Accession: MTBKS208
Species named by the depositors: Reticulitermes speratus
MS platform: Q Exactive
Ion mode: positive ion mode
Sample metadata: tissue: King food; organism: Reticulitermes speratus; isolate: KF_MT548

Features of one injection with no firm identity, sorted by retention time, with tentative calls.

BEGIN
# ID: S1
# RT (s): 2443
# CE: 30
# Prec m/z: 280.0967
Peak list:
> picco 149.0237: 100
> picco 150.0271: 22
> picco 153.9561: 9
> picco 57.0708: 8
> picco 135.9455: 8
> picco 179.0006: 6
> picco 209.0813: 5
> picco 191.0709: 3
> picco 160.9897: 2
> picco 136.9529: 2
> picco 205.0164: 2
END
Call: Ranked ion formulas (unconfirmed): C17H14NO3+, score 0.56. The first would be C17H13NO3 as [M+H]+. The spectrum may be mixed.

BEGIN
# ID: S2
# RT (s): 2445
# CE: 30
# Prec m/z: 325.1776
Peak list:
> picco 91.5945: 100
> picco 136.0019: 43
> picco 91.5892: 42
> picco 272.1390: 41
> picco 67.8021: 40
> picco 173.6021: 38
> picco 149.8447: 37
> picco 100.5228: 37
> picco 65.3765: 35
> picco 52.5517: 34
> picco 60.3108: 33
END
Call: Ion formula C16H30KO4+; adduct and structure open. This ion alone may not settle the call. Some main peaks are unassigned, so the spectrum may be mixed.

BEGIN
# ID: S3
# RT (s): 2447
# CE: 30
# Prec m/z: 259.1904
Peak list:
> picco 122.9251: 100
> picco 129.0551: 85 C6H9O3+
> picco 147.0654: 67 C6H11O4+
> picco 111.0447: 50 C6H7O2+
> picco 101.0604: 42 C5H9O2+
> picco 57.0708: 19 C4H9+
> picco 123.9416: 14
> picco 113.0600: 12 C6H9O2+
> picco 185.1178: 11 C10H17O3+ loss of C4H10O
> picco 148.0688: 9
> picco 171.1016: 8 C9H15O3+ loss of C5H12O
> picco 69.0706: 8 C5H9+
> picco 175.9624: 6
> picco 111.1173: 5 C8H15+
> picco 81.0704: 4 C6H9+
> picco 130.0579: 4
> picco 139.9641: 4
> picco 55.0550: 4
END
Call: Ion formula C14H27O4+; adduct and structure open. Likely class: Fatty Acyls. Estimated probability 1.00. The spectrum may be mixed.

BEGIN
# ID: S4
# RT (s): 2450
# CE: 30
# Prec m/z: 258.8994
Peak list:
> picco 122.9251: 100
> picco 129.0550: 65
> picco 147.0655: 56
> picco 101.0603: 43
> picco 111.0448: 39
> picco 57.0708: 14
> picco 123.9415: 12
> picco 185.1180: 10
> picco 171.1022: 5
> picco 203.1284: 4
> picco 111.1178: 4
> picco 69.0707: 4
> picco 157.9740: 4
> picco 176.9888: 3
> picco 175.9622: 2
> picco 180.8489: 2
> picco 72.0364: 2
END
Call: No annotation. The spectrum may be mixed.

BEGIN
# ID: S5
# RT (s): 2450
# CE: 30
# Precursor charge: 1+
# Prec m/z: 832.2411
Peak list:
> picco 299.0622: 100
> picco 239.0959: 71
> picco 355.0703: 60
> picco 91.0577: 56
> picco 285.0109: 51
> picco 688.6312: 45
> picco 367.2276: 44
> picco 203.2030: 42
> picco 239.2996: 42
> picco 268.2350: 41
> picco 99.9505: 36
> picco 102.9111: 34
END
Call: Likely siloxane background ion. This scan alone may not settle the call. Estimated probability 0.93.

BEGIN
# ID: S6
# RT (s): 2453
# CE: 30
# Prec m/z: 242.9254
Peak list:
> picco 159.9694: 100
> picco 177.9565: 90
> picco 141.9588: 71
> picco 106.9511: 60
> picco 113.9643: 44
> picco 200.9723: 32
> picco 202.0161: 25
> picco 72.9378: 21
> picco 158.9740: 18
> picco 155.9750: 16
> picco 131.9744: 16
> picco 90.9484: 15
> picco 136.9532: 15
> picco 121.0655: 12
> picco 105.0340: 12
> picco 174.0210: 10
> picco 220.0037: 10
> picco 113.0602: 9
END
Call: Likely inorganic or metal-containing ion. Estimated probability 0.80.

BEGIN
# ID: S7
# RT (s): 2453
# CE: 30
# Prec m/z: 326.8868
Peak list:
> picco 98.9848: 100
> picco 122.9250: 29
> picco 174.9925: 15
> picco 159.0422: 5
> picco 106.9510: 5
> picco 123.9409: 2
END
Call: Likely inorganic or metal-containing ion. Estimated probability 0.80. The spectrum may be mixed.

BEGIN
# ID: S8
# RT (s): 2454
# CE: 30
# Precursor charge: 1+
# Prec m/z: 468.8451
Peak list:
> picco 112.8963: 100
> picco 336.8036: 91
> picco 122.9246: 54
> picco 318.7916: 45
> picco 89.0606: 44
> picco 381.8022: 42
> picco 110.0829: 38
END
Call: Likely inorganic or metal-containing ion. Estimated probability 0.65.
